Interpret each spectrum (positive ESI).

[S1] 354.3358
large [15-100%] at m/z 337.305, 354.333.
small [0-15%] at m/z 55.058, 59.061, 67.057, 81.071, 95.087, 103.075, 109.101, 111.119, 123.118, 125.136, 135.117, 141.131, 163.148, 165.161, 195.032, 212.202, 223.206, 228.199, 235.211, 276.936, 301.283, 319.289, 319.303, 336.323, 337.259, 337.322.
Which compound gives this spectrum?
By mass alone: 135.117 C10H15+, 109.101 C8H13+, 59.061 C2H7N2+. Eluted at 2.6 min.

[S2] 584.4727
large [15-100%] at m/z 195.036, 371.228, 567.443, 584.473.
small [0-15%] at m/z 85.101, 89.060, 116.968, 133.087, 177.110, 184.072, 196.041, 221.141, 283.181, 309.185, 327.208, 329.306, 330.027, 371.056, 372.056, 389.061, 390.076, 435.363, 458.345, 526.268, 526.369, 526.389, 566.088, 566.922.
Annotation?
By mass alone: 133.087 C6H13O3+, 89.060 C4H9O2+. Eluted at 2.4 min.

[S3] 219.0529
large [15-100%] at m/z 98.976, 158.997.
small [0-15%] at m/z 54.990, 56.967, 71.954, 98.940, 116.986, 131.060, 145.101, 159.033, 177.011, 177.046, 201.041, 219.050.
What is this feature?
Reads as metal adduct ion. Estimated probability 0.60. Eluted at 2.4 min.

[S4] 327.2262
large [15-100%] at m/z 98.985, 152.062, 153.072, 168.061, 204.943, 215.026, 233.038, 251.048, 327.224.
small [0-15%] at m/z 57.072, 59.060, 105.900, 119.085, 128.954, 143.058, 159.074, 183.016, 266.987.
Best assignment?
By mass alone: 119.085 C9H11+, 59.060 C2H7N2+. Eluted at 2.6 min.

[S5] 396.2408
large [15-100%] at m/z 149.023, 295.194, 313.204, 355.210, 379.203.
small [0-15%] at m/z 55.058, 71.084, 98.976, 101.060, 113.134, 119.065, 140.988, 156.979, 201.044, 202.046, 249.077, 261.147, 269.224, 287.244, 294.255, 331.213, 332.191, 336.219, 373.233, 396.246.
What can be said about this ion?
Unassigned. Eluted at 2.3 min.

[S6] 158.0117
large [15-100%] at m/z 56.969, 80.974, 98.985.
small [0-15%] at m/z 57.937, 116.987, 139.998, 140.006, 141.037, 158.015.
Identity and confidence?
Reads as inorganic or metal-containing ion. Estimated probability 0.80. Eluted at 2.4 min.

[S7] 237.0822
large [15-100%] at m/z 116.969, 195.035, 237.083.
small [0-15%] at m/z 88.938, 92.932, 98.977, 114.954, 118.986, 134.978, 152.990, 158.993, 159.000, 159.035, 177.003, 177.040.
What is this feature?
Probably not a sample metabolite as such: calcium adduct ion, CaC8H21O3S+. Estimated probability 0.93. Eluted at 2.4 min.

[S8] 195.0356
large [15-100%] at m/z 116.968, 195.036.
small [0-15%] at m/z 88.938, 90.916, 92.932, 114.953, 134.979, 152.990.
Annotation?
Reads as inorganic or metal-containing ion. Estimated probability 0.80. Eluted at 2.5 min.

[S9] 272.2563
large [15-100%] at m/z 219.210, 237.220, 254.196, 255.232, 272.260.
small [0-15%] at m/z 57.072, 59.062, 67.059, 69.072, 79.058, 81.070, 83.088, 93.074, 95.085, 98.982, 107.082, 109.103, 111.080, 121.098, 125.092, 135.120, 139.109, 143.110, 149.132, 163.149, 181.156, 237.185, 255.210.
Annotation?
Neutral losses: NH3 to 255.232, H2O + NH3 to 237.220. Eluted at 2.4 min.

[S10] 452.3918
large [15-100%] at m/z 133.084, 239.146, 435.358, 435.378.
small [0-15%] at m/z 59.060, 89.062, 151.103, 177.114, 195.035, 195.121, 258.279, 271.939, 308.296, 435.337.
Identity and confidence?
Best ion formula, uncertain: C24H54NO6+. This scan alone may not settle the call. Some main peaks are unassigned, so the spectrum may be mixed. Eluted at 2.6 min.

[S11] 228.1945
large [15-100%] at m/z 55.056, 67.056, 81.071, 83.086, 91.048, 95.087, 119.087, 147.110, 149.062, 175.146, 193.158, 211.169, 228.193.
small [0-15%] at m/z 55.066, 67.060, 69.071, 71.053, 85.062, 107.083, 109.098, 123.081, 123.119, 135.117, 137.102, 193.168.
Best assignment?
Neutral losses: NH3 to 211.169, H2O + NH3 to 193.158. By mass alone: 83.086 C6H11+. Eluted at 2.4 min.

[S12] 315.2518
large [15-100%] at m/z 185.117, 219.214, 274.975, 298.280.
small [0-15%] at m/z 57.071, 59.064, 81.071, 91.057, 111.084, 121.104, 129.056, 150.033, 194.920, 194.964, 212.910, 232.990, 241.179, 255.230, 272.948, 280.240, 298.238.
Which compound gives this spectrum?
Best ion formula, uncertain: C18H35O4+. This spectrum alone may not be enough to confirm it. Eluted at 2.4 min.

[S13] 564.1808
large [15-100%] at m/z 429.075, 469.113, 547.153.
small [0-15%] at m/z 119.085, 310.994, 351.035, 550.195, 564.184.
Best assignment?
By mass alone: 119.085 C9H11+. Formula candidates: C23H29F3N3O10+ 0.15. Eluted at 2.4 min.

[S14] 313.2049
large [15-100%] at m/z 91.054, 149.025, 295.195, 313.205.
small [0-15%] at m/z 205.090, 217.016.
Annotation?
Neutral losses: H2O to 295.195. By mass alone: 91.054 C7H7+. Eluted at 2.3 min.

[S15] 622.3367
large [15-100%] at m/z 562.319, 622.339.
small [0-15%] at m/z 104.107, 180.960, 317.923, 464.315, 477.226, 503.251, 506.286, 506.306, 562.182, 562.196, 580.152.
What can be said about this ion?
Neutral losses: C2H4O2 to 562.319. By mass alone: 104.107 C5H14NO+. Eluted at 2.4 min.

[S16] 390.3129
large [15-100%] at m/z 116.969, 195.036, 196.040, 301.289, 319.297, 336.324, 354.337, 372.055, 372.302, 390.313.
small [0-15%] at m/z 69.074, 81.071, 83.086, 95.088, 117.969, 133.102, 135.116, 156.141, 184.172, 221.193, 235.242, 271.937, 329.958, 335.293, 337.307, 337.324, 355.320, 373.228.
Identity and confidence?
Neutral losses: HCl to 354.337. By mass alone: 135.116 C10H15+, 133.102 C10H13+. Eluted at 2.5 min.

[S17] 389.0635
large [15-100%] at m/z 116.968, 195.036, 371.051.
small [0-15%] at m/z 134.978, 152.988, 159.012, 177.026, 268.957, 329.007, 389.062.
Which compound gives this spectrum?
The ion at 195.036 would be the monomer if this is a proton-bound dimer. Eluted at 2.4 min.

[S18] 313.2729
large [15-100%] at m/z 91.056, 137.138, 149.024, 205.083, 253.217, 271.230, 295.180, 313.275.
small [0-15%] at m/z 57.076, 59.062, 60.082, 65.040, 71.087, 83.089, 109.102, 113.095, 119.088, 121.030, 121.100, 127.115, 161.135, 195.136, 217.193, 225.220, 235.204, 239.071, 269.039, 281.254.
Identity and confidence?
Best ion formula, uncertain: C19H37O3+. Another ion of the same compound would help confirm this. Eluted at 2.6 min.

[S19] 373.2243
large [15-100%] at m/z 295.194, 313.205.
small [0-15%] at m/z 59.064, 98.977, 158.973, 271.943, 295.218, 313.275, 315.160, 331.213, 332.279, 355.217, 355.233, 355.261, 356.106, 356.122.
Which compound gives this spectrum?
Neutral losses: H2O to 355.217, C2H4O2 to 313.205. Eluted at 2.3 min.

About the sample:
Species: Mus musculus
This injection: genotype: db/db diabetic; health: diabetic; material: Retina; method: positive ion mode
Study: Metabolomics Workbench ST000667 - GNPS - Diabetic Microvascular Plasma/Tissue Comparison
